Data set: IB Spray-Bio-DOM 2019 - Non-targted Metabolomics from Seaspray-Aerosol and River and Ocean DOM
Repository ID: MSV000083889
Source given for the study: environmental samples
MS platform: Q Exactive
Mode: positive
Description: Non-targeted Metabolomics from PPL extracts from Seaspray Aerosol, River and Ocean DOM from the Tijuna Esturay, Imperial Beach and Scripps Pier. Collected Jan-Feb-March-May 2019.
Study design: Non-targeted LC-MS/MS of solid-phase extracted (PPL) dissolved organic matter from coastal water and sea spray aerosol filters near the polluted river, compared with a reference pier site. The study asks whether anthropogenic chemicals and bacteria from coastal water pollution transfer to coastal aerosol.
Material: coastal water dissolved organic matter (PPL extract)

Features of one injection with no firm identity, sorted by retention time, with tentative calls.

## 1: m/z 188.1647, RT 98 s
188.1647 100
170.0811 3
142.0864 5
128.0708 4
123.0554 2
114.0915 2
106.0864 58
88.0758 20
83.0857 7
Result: [M+H]+ of C10H21NO2; best candidate, uncertain: Cyclohexyldiethanolamine, OCCN(CCO)C1CCCCC1. Class: Organonitrogen compounds.
Peak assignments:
  m/z 188.1647 precursor
  m/z 106.0864 C4H12NO2+ loss of C6H10
  m/z 88.0758 C4H10NO+ loss of C6H12O
  m/z 83.0857 C6H11+ loss of C4H11NO2
Structure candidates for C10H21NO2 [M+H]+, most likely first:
  Cyclohexyldiethanolamine, OCCN(CCO)C1CCCCC1: 0.68
  other: 0.32

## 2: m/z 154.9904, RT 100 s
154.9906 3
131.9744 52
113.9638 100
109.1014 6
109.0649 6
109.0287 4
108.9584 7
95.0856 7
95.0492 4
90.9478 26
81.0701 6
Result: Probably not a sample metabolite as such: iron adduct ion, FeC4H7N2O+.

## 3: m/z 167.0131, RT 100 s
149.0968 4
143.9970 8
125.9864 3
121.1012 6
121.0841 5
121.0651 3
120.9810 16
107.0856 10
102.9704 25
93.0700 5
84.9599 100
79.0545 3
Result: Reads as inorganic or metal-containing ion.

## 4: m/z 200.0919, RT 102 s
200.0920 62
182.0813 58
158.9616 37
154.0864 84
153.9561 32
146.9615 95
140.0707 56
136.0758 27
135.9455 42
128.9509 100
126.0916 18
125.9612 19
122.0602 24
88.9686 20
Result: Ion formula C9H14NO4+; adduct and structure open.

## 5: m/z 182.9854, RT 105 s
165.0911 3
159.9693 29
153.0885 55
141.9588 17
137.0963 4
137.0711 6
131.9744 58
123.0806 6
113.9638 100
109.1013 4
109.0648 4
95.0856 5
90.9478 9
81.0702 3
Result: Probably not a sample metabolite as such: iron adduct ion, FeC5H7N2O2+. A better scan would help confirm this.

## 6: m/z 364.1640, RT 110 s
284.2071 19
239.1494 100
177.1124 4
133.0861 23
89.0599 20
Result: Candidate ion formulas, none certain: C14H27N3O6P+ 0.26. Mass differences fit SO3 to 284.2071. By mass alone: 133.0861 C6H13O3+, 89.0599 C4H9O2+. Often a marker: 133.0861 (polyethylene glycol unit), 89.0599 (polyethylene glycol unit); isomers are possible.

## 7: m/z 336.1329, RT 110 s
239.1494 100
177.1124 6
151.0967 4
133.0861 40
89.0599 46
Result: [M+NH4]+ of C10H22O9S; best candidate, uncertain: O=S(=O)(O)OCCOCCOCCOCCOCCO.
Peak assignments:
  m/z 239.1494 C10H23O6+ loss of H3NO3S
  m/z 177.1124 C8H17O4+ loss of C2H9NO5S
  m/z 151.0967 C6H15O4+ loss of C4H11NO5S
  m/z 133.0861 C6H13O3+
  m/z 89.0599 C4H9O2+
Structure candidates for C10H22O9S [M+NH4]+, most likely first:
  O=S(=O)(O)OCCOCCOCCOCCOCCO: 0.69
  other: 0.31

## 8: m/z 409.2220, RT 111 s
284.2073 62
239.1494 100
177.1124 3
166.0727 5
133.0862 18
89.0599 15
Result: By mass alone: 133.0862 C6H13O3+, 89.0599 C4H9O2+. Often a marker: 133.0862 (polyethylene glycol unit), 89.0599 (polyethylene glycol unit); isomers are possible.

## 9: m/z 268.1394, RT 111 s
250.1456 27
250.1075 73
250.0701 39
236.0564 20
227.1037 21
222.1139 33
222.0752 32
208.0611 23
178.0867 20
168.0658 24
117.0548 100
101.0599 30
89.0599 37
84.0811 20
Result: Best ion formula, uncertain: C10H22NO7+. This spectrum alone may not be enough to confirm it.

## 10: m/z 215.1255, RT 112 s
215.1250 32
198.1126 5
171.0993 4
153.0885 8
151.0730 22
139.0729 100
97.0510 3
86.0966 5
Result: Tentatively 2-N,4-N-bis(methoxymethyl)-1,3,5-triazine-2,4,6-triamine, COCNc1nc(N)nc(NCOC)n1 or a related isomer (C7H14N6O2, [M+H]+).
Structure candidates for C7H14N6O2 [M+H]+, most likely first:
  2-N,2-N-bis(methoxymethyl)-1,3,5-triazine-2,4,6-triamine, COCN(COC)c1nc(N)nc(N)n1: 0.30
  2-N,4-N-bis(methoxymethyl)-1,3,5-triazine-2,4,6-triamine, COCNc1nc(N)nc(NCOC)n1: 0.30
  other: 0.40

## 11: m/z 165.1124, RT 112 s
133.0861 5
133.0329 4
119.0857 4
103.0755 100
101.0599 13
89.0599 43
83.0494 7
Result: [M+H]+ of C7H16O4, probably Triethylene glycol monomethyl ether, COCCOCCOCCO.
Peak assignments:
  m/z 133.0861 C6H13O3+ loss of CH4O
  m/z 103.0755 C5H11O2+ (piece *CCOCCOC)
  m/z 101.0599 C5H9O2+ loss of C2H8O2
  m/z 89.0599 C4H9O2+ loss of C3H8O2
  m/z 83.0494 C5H7O+ loss of C2H10O3
Structure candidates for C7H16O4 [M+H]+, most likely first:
  Triethylene glycol monomethyl ether, COCCOCCOCCO: 0.72
  other: 0.28

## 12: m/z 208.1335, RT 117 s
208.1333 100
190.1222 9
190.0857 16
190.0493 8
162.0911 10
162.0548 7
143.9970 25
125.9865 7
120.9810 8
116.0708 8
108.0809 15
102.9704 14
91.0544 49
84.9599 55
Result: Ion formula C12H18NO2+; adduct and structure open.

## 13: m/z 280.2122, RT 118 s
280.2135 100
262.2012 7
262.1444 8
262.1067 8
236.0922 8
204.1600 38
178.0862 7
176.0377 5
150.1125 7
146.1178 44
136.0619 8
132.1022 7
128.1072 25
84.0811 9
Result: Ion C13H30NO5+, likely [M+H]+ of C13H29NO5; structure open.
Peak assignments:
  m/z 280.2135 precursor
  m/z 262.2012 C13H28NO4+ loss of H2O
  m/z 204.1600 C10H22NO3+ loss of C3H8O2
  m/z 150.1125 C6H16NO3+ loss of C7H14O2
  m/z 146.1178 C7H16NO2+ loss of C6H14O3
  m/z 132.1022 C6H14NO2+ loss of C7H16O3
  m/z 128.1072 C7H14NO+ loss of C6H16O4
  m/z 84.0811 C5H10N+ loss of C8H20O5

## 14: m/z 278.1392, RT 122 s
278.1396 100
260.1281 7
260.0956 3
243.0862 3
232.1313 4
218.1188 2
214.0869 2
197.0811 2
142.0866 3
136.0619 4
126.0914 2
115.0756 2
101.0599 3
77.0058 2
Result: Best ion formula, uncertain: C15H20NO4+.
Peak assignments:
  m/z 278.1396 precursor
  m/z 260.1281 C15H18NO3+ loss of H2O
  m/z 218.1188 C13H16NO2+ loss of C2H4O2
  m/z 214.0869 C13H12NO2+ loss of C2H8O2
  m/z 197.0811 C10H13O4+ loss of C5H7N
  m/z 142.0866 C7H12NO2+ loss of C8H8O2
  m/z 126.0914 C7H12NO+ loss of C8H8O3
  m/z 115.0756 C6H11O2+ loss of C9H9NO2
  m/z 101.0599 C5H9O2+ loss of C10H11NO2

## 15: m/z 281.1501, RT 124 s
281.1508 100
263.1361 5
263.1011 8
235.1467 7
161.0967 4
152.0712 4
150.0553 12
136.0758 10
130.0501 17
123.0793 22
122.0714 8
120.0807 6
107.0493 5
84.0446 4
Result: Ion formula C14H21N2O4+; adduct and structure open. A better scan would help confirm this.
Peak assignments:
  m/z 281.1508 precursor
  m/z 161.0967 C11H13O+ loss of C3H8N2O3
  m/z 152.0712 C8H10NO2+ loss of C6H11NO2
  m/z 150.0553 C8H8NO2+ loss of C6H13NO2
  m/z 136.0758 C8H10NO+ loss of C6H11NO3
  m/z 130.0501 C5H8NO3+ loss of C9H13NO
  m/z 120.0807 C8H10N+ loss of C6H11NO4
  m/z 107.0493 C7H7O+ loss of C7H14N2O3
  m/z 84.0446 C4H6NO+ loss of C10H15NO3

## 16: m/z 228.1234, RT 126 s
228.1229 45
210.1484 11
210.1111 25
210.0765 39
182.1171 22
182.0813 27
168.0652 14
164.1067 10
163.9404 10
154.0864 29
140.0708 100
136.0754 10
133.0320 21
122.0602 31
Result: Ion C11H18NO4+, likely [M+H]+ of C11H17NO4; structure open.
Peak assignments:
  m/z 228.1229 precursor
  m/z 182.1171 C10H16NO2+ loss of CH2O2
  m/z 182.0813 C9H12NO3+ loss of C2H6O
  m/z 168.0652 C8H10NO3+ loss of C3H8O
  m/z 164.1067 C10H14NO+ loss of CH2O2 + H2O
  m/z 154.0864 C8H12NO2+ loss of C3H6O2
  m/z 140.0708 C7H10NO2+ loss of C4H8O2
  m/z 136.0754 C8H10NO+ loss of C3H8O3
  m/z 122.0602 C7H8NO+ loss of C4H10O3

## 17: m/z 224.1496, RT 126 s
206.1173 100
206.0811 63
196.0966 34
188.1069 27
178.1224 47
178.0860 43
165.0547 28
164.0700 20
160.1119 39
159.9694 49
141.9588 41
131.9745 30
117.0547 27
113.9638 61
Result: No confident match or formula.

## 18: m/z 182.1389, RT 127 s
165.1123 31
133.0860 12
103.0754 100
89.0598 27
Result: [M+NH4]+ of C7H16O4, probably Triethylene glycol monomethyl ether, COCCOCCOCCO. Class: Organooxygen compounds.
Peak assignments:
  m/z 165.1123 C7H17O4+ loss of NH3
  m/z 133.0860 C6H13O3+ loss of CH7NO
  m/z 103.0754 C5H11O2+ (piece *CCOCCOC)
  m/z 89.0598 C4H9O2+ loss of C3H11NO2
Structure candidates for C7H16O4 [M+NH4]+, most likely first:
  Triethylene glycol monomethyl ether, COCCOCCOCCO: 0.80
  other: 0.20

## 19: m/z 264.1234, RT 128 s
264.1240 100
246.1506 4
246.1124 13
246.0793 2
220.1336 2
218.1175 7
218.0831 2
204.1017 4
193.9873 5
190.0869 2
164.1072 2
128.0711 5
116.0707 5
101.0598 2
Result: Ion C14H18NO4+, likely [M+H]+ of C14H17NO4; structure open.
Peak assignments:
  m/z 264.1240 precursor
  m/z 246.1124 C14H16NO3+ loss of H2O
  m/z 220.1336 C13H18NO2+ loss of CO2
  m/z 218.1175 C13H16NO2+ loss of CH2O2
  m/z 204.1017 C12H14NO2+ loss of C2H4O2
  m/z 190.0869 C11H12NO2+ loss of C3H6O2
  m/z 164.1072 C10H14NO+ loss of C4H4O3
  m/z 128.0711 C6H10NO2+ loss of C8H8O2
  m/z 116.0707 C5H10NO2+ loss of C9H8O2
  m/z 101.0598 C5H9O2+ loss of C9H9NO2

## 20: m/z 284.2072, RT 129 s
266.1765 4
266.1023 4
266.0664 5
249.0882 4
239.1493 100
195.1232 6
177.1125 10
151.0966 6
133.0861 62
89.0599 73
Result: [M+NH4]+ of C12H26O6; best candidate, uncertain: 3,6,9,12,15-Pentaoxaheptadecan-1-ol, CCOCCOCCOCCOCCOCCO. Class: Organooxygen compounds.
Peak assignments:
  m/z 239.1493 C10H23O6+ loss of C2H7N
  m/z 195.1232 C8H19O5+ loss of C4H11NO
  m/z 151.0966 C6H15O4+ loss of C6H15NO2
  m/z 133.0861 C6H13O3+ loss of C6H17NO3
  m/z 89.0599 C4H9O2+ loss of C8H21NO4
Structure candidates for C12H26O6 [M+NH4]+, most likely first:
  3,6,9,12,15-Pentaoxaheptadecan-1-ol, CCOCCOCCOCCOCCOCCO: 0.53
  other: 0.47

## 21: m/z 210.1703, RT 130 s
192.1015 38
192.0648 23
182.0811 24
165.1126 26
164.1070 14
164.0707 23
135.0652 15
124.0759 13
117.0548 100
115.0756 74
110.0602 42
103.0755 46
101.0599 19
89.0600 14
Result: Ion formula C9H24NO4+; adduct and structure open. A better scan would help confirm this.

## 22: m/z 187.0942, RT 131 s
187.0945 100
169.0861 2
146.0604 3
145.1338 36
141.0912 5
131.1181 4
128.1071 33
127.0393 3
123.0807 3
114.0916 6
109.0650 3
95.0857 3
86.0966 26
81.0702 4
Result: By mass alone: 127.0393 C6H7O3+, 114.0916 C6H12NO+.

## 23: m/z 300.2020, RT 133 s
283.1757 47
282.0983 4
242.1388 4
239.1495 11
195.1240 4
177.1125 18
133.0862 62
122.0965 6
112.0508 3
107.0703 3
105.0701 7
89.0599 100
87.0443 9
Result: [M+NH4]+ of C12H26O7, probably Hexaethylene glycol, OCCOCCOCCOCCOCCOCCO. Class: Organooxygen compounds.
Peak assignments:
  m/z 283.1757 C12H27O7+ loss of NH3
  m/z 239.1495 C10H23O6+ (piece *OCCOCCOCCOCCOCCO)
  m/z 133.0862 C6H13O3+ (piece *CCOCCOCCO)
  m/z 105.0701 C8H9+ loss of C4H21NO7
  m/z 89.0599 C4H9O2+ (piece *CCOCCO)
  m/z 87.0443 C4H7O2+
Structure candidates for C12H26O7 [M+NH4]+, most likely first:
  Hexaethylene glycol, OCCOCCOCCOCCOCCOCCO: 0.76
  other: 0.24

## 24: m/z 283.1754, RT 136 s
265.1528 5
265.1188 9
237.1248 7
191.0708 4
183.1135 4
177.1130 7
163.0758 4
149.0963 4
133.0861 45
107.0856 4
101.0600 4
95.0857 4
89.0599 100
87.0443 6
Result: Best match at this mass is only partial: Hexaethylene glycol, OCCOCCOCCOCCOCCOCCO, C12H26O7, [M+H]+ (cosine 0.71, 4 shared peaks). Candidate ion formulas, none certain: C12H27O7+ 0.48. By mass alone: 133.0861 C6H13O3+, 89.0599 C4H9O2+. Often a marker: 133.0861 (polyethylene glycol unit), 89.0599 (polyethylene glycol unit); isomers are possible.

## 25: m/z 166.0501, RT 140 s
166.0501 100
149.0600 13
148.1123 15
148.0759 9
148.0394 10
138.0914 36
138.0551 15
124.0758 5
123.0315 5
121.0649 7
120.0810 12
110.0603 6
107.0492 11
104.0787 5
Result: Best ion formula, uncertain: C8H8NO3+.

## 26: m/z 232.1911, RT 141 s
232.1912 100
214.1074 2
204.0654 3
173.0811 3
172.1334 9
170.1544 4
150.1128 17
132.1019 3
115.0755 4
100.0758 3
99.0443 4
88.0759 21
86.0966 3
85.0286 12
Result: Ion formula C12H26NO3+; adduct and structure open. A better scan would help confirm this.
Peak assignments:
  m/z 232.1912 precursor
  m/z 172.1334 C9H18NO2+ loss of C3H8O
  m/z 170.1544 C10H20NO+ loss of C2H6O2
  m/z 150.1128 C6H16NO3+ loss of C6H10
  m/z 132.1019 C6H14NO2+ loss of C6H12O
  m/z 115.0755 C6H11O2+ loss of C6H15NO
  m/z 100.0758 C5H10NO+ loss of C7H16O2
  m/z 99.0443 C5H7O2+ loss of C7H19NO
  m/z 88.0759 C4H10NO+ loss of C8H16O2
  m/z 86.0966 C5H12N+ loss of C7H14O3
  m/z 85.0286 C4H5O2+ loss of C8H21NO

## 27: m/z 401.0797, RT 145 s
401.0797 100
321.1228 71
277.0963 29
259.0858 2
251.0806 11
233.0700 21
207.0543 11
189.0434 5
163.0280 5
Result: Mass differences fit SO3 to 321.1228.

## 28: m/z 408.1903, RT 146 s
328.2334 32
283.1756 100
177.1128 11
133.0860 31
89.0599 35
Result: Mass differences fit SO3 to 328.2334. By mass alone: 133.0860 C6H13O3+, 89.0599 C4H9O2+. Often a marker: 133.0860 (polyethylene glycol unit), 89.0599 (polyethylene glycol unit); isomers are possible.

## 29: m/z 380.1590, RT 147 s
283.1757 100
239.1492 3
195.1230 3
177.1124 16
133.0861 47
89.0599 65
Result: [M+NH4]+ of C12H26O10S; best candidate, uncertain: O=S(=O)(O)OCCOCCOCCOCCOCCOCCO. Class: Organic sulfuric acids and derivatives.
Peak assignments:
  m/z 283.1757 C12H27O7+ loss of H3NO3S
  m/z 177.1124 C8H17O4+
  m/z 133.0861 C6H13O3+
  m/z 89.0599 C4H9O2+
Structure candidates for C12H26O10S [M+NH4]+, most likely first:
  O=S(=O)(O)OCCOCCOCCOCCOCCOCCO: 0.63
  other: 0.37
